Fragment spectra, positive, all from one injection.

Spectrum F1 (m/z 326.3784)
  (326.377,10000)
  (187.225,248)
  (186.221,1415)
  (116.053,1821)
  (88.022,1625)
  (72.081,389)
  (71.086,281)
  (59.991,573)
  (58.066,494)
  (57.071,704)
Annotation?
Ion formula probably C22H48N+. The call may need more than this one scan. Elutes at 5.6 min.

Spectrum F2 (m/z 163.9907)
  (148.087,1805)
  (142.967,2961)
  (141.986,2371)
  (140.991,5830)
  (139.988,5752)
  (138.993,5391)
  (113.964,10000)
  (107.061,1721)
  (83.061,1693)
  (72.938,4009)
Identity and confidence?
No formula scored well. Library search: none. Elutes at 5.6 min.

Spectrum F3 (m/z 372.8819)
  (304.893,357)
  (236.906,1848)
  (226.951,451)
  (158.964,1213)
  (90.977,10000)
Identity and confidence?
Reads as inorganic or metal-containing ion. (p = 0.80). Elutes at 5.6 min.

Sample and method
MS platform: Q Exactive Plus
Method: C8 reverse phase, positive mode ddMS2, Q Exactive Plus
Run type: standard
Study: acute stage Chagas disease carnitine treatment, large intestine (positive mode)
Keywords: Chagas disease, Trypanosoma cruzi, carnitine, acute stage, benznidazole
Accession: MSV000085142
